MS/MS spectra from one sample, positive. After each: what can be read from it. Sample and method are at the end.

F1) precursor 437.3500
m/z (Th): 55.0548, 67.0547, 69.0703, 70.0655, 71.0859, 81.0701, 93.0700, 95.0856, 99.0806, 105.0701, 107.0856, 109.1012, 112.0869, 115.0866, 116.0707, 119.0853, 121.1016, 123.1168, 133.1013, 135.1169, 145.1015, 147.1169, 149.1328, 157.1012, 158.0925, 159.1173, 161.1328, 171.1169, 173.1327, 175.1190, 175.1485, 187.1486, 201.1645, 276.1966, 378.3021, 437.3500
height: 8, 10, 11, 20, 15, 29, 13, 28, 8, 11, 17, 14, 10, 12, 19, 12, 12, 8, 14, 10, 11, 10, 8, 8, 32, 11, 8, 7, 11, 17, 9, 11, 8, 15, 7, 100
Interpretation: Probably FA 18:2 amide of arginine, C24H44N4O3, as [M+H]+. Confidence 0.81. RT 299 s.
Peak formulas, by exact mass: 55.0548 C4H7+; 67.0547 C5H7+; 69.0703 C5H9+; 70.0655 C4H8N+; 71.0859 C5H11+; 81.0701 C6H9+; 93.0700 C7H9+; 95.0856 C7H11+; 99.0806 C6H11O+; 105.0701 C8H9+; 107.0856 C8H11+; 109.1012 C8H13+; 112.0869 C5H10N3+; 115.0866 C5H11N2O+; 116.0707 C5H10NO2+; 119.0853 C9H11+; 123.1168 C9H15+; 135.1169 C10H15+; 145.1015 C11H13+; 147.1169 C11H15+; 149.1328 C11H17+; 157.1012 C12H13+; 158.0925 C6H12N3O2+; 159.1173 C12H15+; 161.1328 C12H17+; 171.1169 C13H15+; 173.1327 C13H17+; 175.1190 C6H15N4O2+; 175.1485 C13H19+; 187.1486 C14H19+; 201.1645 C15H21+; 276.1966 C17H26NO2+; 378.3021 C23H40NO3+ (loss of CH5N3); 437.3500 C24H45N4O3+ (precursor)

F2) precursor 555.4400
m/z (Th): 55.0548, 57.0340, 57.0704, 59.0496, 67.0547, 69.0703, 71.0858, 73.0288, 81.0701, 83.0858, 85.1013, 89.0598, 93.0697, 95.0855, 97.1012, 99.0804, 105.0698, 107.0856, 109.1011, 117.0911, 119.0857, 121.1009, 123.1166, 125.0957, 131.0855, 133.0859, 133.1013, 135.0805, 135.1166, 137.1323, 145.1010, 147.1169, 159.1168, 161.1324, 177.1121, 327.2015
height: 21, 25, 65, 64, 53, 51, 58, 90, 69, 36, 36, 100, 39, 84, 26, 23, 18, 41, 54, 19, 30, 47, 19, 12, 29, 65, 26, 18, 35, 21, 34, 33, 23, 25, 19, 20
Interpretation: Low-mass fragments fit 161.1324 C12H17+, 159.1168 C12H15+, 147.1169 C11H15+, 145.1010 C11H13+, 137.1323 C10H17+, 135.1166 C10H15+, 131.0855 C10H11+, 123.1166 C9H15+, 119.0857 C9H11+, 109.1011 C8H13+, 107.0856 C8H11+, 105.0698 C8H9+, 97.1012 C7H13+, 95.0855 C7H11+, 93.0697 C7H9+, 89.0598 C4H9O2+, 85.1013 C6H13+, 83.0858 C6H11+, 81.0701 C6H9+, 73.0288 C3H5O2+, 71.0858 C5H11+, 69.0703 C5H9+, 67.0547 C5H7+, 59.0496 C3H7O+, 57.0704 C4H9+, 57.0340 C3H5O+, 55.0548 C4H7+. Often a marker: 89.0598 (polyethylene glycol unit); isomers are possible. Formula: undetermined. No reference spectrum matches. RT 337 s.

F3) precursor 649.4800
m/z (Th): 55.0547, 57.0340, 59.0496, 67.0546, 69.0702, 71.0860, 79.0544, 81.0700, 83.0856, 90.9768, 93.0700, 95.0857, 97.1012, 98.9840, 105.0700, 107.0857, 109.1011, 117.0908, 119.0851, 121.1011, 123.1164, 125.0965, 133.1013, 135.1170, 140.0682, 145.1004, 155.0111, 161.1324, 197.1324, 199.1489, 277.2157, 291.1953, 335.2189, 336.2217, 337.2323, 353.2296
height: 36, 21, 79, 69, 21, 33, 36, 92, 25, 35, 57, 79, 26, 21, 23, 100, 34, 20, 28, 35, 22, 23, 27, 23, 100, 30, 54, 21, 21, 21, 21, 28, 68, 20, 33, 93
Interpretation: Best ion formula, uncertain: C37H65N2O7+. Confidence 0.56. RT 319 s.
Candidates for C37H64N2O7 [M+H]+, with the chance of each: CCCCCCCCCCC(=NO)C1CCC(C2CCC(C(O)CCCCCCCCCCC(CC3=CC(C)OC3=O)=NO)O2)O1, p=32%; none of these, p=68%
Peak formulas, by exact mass: 55.0547 C4H7+; 57.0340 C3H5O+; 59.0496 C3H7O+; 67.0546 C5H7+; 69.0702 C5H9+; 71.0860 C5H11+; 79.0544 C6H7+; 81.0700 C6H9+; 83.0856 C6H11+; 93.0700 C7H9+; 95.0857 C7H11+; 97.1012 C7H13+; 105.0700 C8H9+; 107.0857 C8H11+; 109.1011 C8H13+; 117.0908 C6H13O2+; 119.0851 C9H11+; 123.1164 C9H15+; 125.0965 C8H13O+; 135.1170 C10H15+; 145.1004 C11H13+; 161.1324 C12H17+; 197.1324 C15H17+; 199.1489 C15H19+; 277.2157 C18H29O2+; 291.1953 C18H27O3+; 335.2189 C15H31N2O6+; 337.2323 C15H33N2O6+; 353.2296 C15H33N2O7+

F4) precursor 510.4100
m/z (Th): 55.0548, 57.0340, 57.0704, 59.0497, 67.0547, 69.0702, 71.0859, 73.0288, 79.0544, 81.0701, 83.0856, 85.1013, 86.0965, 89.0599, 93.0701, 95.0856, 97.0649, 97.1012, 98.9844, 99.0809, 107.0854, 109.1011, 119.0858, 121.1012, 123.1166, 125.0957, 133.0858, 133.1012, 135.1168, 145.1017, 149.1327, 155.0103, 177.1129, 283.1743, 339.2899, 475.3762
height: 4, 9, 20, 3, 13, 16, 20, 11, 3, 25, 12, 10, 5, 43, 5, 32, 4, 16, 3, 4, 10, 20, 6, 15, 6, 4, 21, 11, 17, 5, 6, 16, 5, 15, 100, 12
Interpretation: Neutral losses: H2O + NH3 to 475.3762. Low-mass fragments fit 149.1327 C11H17+, 145.1017 C11H13+, 135.1168 C10H15+, 123.1166 C9H15+, 119.0858 C9H11+, 109.1011 C8H13+, 107.0854 C8H11+, 97.1012 C7H13+, 95.0856 C7H11+, 93.0701 C7H9+, 89.0599 C4H9O2+, 86.0965 C5H12N+, 85.1013 C6H13+, 83.0856 C6H11+, 81.0701 C6H9+, 73.0288 C3H5O2+, 71.0859 C5H11+, 69.0702 C5H9+, 67.0547 C5H7+, 57.0704 C4H9+, 57.0340 C3H5O+. Often a marker: 89.0599 (polyethylene glycol unit); isomers are possible. Formula: undetermined. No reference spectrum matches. RT 347 s.

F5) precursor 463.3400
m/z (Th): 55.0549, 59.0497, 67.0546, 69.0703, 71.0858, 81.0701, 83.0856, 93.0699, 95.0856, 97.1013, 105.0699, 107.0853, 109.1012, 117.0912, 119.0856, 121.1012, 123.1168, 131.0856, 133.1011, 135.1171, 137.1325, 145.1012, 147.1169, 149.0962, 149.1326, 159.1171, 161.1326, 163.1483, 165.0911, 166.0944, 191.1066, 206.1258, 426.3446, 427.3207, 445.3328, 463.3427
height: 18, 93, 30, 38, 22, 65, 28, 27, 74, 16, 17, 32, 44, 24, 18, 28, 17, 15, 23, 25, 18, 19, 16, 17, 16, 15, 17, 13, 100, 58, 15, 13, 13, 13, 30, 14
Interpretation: Best ion formula, uncertain: C28H47O5+. This scan alone may not settle the call. Confidence 0.68. RT 320 s.
Peak formulas, by exact mass: 55.0549 C4H7+; 59.0497 C3H7O+; 67.0546 C5H7+; 69.0703 C5H9+; 71.0858 C5H11+; 81.0701 C6H9+; 83.0856 C6H11+; 93.0699 C7H9+; 95.0856 C7H11+; 97.1013 C7H13+; 105.0699 C8H9+; 107.0853 C8H11+; 109.1012 C8H13+; 117.0912 C6H13O2+; 119.0856 C9H11+; 123.1168 C9H15+; 131.0856 C10H11+; 135.1171 C10H15+; 137.1325 C10H17+; 145.1012 C11H13+; 147.1169 C11H15+; 149.0962 C10H13O+; 149.1326 C11H17+; 159.1171 C12H15+; 161.1326 C12H17+; 163.1483 C12H19+; 165.0911 C10H13O2+; 191.1066 C12H15O2+; 427.3207 C28H43O3+ (loss of 2 H2O); 445.3328 C28H45O4+ (loss of H2O); 463.3427 C28H47O5+ (precursor)

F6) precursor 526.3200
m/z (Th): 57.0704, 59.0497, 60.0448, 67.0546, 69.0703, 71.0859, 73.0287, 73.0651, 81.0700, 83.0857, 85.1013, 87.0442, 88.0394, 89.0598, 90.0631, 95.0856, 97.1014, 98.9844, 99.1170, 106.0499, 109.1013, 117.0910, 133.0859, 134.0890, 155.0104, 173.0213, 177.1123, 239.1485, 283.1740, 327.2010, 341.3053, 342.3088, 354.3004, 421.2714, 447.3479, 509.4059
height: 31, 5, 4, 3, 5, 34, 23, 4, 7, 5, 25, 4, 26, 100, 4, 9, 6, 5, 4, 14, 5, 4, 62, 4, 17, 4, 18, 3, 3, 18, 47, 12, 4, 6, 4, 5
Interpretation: Low-mass fragments fit 106.0499 C3H8NO3+, 97.1014 C7H13+, 95.0856 C7H11+, 89.0598 C4H9O2+, 88.0394 C3H6NO2+, 85.1013 C6H13+, 81.0700 C6H9+, 73.0287 C3H5O2+, 71.0859 C5H11+, 57.0704 C4H9+. Often a marker: 89.0598 (polyethylene glycol unit); isomers are possible. Ranked ion formulas (unconfirmed): C28H48NO6S+, score 0.45. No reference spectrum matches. RT 331 s.

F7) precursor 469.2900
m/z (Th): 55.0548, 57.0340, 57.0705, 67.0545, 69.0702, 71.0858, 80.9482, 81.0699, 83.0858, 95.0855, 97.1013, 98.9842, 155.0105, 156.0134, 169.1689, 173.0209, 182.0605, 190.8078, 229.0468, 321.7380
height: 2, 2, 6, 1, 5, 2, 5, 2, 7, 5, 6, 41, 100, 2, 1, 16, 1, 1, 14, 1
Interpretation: Low-mass fragments fit 97.1013 C7H13+, 83.0858 C6H11+, 69.0702 C5H9+, 57.0705 C4H9+. Ranked ion formulas (unconfirmed): C22H46O8P+, score 0.13. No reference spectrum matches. RT 464 s.

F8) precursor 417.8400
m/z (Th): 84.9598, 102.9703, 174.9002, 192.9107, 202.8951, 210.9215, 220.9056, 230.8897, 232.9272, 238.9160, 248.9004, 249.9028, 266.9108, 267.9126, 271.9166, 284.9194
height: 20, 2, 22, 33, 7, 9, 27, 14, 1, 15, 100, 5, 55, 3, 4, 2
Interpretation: Reads as inorganic or metal-containing ion. Confidence 0.80. RT 468 s.

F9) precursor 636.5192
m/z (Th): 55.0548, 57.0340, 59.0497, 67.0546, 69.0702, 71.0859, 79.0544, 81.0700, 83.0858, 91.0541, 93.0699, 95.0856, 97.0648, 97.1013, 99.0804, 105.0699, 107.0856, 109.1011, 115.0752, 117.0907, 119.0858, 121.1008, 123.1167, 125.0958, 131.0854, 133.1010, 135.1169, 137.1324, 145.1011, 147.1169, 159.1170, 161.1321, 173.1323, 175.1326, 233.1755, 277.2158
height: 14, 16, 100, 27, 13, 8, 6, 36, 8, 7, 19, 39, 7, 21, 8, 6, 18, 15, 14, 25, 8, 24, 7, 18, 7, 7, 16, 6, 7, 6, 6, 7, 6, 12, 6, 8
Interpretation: Best ion formula, uncertain: C38H70NO6+. RT 346 s.
Peak formulas, by exact mass: 55.0548 C4H7+; 57.0340 C3H5O+; 59.0497 C3H7O+; 67.0546 C5H7+; 69.0702 C5H9+; 71.0859 C5H11+; 79.0544 C6H7+; 81.0700 C6H9+; 83.0858 C6H11+; 91.0541 C7H7+; 93.0699 C7H9+; 95.0856 C7H11+; 97.0648 C6H9O+; 97.1013 C7H13+; 99.0804 C6H11O+; 105.0699 C8H9+; 107.0856 C8H11+; 109.1011 C8H13+; 115.0752 C6H11O2+; 117.0907 C6H13O2+; 119.0858 C9H11+; 123.1167 C9H15+; 125.0958 C8H13O+; 131.0854 C10H11+; 135.1169 C10H15+; 137.1324 C10H17+; 145.1011 C11H13+; 147.1169 C11H15+; 159.1170 C12H15+; 161.1321 C12H17+; 173.1323 C13H17+; 175.1326 C9H19O3+; 233.1755 C12H25O4+; 277.2158 C18H29O2+

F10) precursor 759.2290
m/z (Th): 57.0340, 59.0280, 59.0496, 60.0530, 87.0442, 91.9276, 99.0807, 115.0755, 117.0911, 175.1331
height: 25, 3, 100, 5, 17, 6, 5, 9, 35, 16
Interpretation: Low-mass fragments fit 87.0442 C4H7O2+, 59.0496 C3H7O+, 57.0340 C3H5O+. Ranked ion formulas (unconfirmed): C40H39O15+, score 0.20; C33H43O20+, score 0.14. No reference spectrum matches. RT 447 s.

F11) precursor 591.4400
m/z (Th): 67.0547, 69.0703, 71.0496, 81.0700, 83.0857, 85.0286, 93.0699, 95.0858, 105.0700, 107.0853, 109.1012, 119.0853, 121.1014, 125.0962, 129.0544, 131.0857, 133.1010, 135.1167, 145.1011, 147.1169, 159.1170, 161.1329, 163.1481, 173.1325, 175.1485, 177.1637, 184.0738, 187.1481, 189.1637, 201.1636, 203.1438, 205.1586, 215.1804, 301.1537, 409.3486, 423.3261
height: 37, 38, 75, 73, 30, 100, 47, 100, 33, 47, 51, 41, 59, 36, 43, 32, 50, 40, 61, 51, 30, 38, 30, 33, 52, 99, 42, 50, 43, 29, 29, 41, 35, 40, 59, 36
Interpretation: Low-mass fragments fit 173.1325 C13H17+, 163.1481 C12H19+, 161.1329 C12H17+, 159.1170 C12H15+, 147.1169 C11H15+, 145.1011 C11H13+, 135.1167 C10H15+, 131.0857 C10H11+, 119.0853 C9H11+, 109.1012 C8H13+, 107.0853 C8H11+, 105.0700 C8H9+, 95.0858 C7H11+, 93.0699 C7H9+, 85.0286 C4H5O2+, 83.0857 C6H11+, 81.0700 C6H9+, 69.0703 C5H9+, 67.0547 C5H7+. Ranked ion formulas (unconfirmed): C39H59O4+, score 0.34. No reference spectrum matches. RT 302 s.

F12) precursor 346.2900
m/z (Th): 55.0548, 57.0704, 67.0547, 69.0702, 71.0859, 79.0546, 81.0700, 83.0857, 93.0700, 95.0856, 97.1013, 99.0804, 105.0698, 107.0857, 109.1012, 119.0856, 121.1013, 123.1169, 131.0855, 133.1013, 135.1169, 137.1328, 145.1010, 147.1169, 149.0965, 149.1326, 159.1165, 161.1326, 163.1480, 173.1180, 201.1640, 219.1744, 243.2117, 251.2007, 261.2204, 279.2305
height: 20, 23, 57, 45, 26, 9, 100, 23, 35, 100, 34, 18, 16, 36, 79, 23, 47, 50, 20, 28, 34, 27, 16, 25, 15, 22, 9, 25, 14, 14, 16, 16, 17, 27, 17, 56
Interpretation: Low-mass fragments fit 145.1010 C11H13+, 137.1328 C10H17+, 135.1169 C10H15+, 131.0855 C10H11+, 123.1169 C9H15+, 119.0856 C9H11+, 109.1012 C8H13+, 107.0857 C8H11+, 105.0698 C8H9+, 97.1013 C7H13+, 95.0856 C7H11+, 93.0700 C7H9+, 83.0857 C6H11+, 81.0700 C6H9+, 79.0546 C6H7+, 71.0859 C5H11+, 69.0702 C5H9+, 67.0547 C5H7+, 57.0704 C4H9+, 55.0548 C4H7+. Formula: undetermined. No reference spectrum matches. RT 312 s.

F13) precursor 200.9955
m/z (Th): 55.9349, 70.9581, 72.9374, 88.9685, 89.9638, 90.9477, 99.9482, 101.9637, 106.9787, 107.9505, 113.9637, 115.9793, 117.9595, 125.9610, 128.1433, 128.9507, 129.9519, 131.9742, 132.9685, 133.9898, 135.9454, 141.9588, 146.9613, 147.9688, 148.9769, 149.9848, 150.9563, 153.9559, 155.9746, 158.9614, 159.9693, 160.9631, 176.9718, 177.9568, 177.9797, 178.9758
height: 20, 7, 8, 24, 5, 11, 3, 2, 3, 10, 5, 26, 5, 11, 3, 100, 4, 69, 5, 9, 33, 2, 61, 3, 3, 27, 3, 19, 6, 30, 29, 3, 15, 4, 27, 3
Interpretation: Reads as inorganic or metal-containing ion. Confidence 0.80. RT 468 s.

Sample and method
Species: Mus musculus
Instrument: Q Exactive
Study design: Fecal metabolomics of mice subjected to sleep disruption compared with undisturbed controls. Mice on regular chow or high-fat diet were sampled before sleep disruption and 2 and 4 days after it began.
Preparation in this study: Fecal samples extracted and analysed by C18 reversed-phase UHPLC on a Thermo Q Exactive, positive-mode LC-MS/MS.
Sample metadata: time: day 4 of sleep disruption; medium: regular chow diet; strain: C57BL/6N; material: feces; latitude and longitude as deposited: 42.06 N, 87.67 W; treatment: sleep disruption; method: C18 RP UHPLC, Q Exactive, positive mode
Dataset: ONR MouseStudy
Tags: Sleep Disruption
MassIVE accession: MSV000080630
